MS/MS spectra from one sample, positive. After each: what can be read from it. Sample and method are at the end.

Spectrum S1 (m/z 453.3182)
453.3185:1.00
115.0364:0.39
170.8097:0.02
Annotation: Ion C24H46NaO6+, likely [M+Na]+ of C24H46O6; structure open. Confidence 0.71. Observed at 6.5 min.

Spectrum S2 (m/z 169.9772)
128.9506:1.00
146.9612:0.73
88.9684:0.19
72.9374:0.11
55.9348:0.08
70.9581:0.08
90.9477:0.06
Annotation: Reads as inorganic or metal-containing ion. Confidence 0.80. Observed at 6.6 min.

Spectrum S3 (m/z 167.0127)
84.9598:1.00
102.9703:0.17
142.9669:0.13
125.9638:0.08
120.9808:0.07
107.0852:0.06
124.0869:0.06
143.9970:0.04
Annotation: Reads as inorganic or metal-containing ion. Confidence 0.80. Observed at 6.6 min.

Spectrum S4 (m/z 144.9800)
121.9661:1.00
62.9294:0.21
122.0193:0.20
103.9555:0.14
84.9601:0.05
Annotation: Reads as inorganic or metal-containing ion. Confidence 0.80. Observed at 6.6 min.

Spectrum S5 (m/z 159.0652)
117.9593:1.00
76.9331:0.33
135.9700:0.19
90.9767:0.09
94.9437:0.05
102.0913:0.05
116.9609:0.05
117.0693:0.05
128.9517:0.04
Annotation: Reads as inorganic or metal-containing ion. Confidence 0.80. Observed at 6.6 min.

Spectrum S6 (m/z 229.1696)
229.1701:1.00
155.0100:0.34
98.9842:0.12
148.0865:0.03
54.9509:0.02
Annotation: Best ion formula, uncertain: C15H21N2+. A better scan would help confirm this. Observed at 6.7 min.

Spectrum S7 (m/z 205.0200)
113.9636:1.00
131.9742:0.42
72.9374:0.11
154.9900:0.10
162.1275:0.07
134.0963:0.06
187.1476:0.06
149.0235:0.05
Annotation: Reads as inorganic or metal-containing ion. Confidence 0.80. Observed at 6.7 min.

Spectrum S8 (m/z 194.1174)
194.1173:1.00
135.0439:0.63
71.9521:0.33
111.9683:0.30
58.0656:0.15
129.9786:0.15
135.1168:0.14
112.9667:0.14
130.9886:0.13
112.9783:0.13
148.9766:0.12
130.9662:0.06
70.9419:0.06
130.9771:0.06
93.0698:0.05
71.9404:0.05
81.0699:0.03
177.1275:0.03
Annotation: Precursor loses C3H9N to 135.0439. Fragments: 135.0439 C8H7O2+, 58.0656 C3H8N+. Ion C11H16NO2+, likely [M]+ of C11H16NO2; structure open. Observed at 6.7 min.

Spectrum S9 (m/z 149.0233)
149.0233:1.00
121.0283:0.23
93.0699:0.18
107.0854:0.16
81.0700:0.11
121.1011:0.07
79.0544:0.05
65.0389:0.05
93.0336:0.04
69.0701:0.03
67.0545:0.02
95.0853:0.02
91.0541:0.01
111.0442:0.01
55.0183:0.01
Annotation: Precursor loses CO to 121.0283. Fragment formulas: 121.0283 C7H5O2+, 93.0336 C6H5O+, 65.0389 C5H5+. Ion formula C8H5O3+; adduct and structure open. Observed at 6.7 min.

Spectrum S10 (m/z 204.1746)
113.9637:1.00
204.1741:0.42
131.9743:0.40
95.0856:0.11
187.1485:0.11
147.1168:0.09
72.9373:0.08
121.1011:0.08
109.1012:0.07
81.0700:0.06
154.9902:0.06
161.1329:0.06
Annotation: Precursor loses NH3 to 187.1485. Ion formula C14H22N+; adduct and structure open. This ion alone may not settle the call. Much of the strong signal is not assigned to this ion. Observed at 6.7 min.

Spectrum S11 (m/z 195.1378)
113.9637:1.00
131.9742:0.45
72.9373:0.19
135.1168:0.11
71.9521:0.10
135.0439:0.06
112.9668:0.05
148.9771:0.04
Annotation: Precursor loses C2H4O2 to 135.1168. Ion C12H19O2+, likely [M+H]+ of C12H18O2; structure open. Much of the strong signal is not assigned to this ion. Observed at 6.7 min.

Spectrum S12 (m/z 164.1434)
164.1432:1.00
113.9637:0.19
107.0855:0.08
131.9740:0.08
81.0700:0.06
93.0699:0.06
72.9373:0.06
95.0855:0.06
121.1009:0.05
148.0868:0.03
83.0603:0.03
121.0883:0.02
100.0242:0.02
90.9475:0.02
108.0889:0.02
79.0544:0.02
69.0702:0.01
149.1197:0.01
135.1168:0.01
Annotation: Reads as inorganic or metal-containing ion. A better scan would help confirm this. Confidence 0.78. Observed at 6.7 min.

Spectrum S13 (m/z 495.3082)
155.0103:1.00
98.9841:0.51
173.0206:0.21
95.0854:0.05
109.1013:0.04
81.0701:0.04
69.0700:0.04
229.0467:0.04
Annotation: Assigned ions: 173.0206 C3H10O6P+, 155.0103 C3H8O5P+, 109.1013 C8H13+, 98.9841 H4O4P+, 95.0854 C7H11+, 81.0701 C6H9+. Ion C24H48O8P+, likely [M+H]+ of C24H47O8P; structure open. Confidence 0.99. Observed at 6.8 min.

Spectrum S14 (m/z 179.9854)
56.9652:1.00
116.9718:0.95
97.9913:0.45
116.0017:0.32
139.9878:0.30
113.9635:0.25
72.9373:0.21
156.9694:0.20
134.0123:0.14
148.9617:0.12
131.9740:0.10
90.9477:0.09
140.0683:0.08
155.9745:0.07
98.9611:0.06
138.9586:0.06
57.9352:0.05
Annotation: Reads as inorganic or metal-containing ion. Confidence 0.80. Observed at 6.8 min.

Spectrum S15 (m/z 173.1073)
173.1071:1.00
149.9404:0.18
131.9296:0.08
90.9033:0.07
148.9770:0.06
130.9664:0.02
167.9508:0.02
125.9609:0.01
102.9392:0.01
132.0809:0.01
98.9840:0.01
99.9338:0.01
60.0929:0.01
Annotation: Reads as inorganic or metal-containing ion. Confidence 0.80. Observed at 6.8 min.

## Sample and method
Organism or sample type: Rattus
Mass spectrometer: Q Exactive
Preparation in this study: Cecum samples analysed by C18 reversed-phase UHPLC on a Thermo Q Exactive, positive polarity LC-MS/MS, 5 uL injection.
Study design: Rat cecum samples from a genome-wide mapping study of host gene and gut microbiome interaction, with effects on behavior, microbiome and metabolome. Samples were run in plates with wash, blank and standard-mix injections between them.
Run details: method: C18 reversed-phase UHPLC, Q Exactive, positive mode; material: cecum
Study: SEED - Rat Cecum
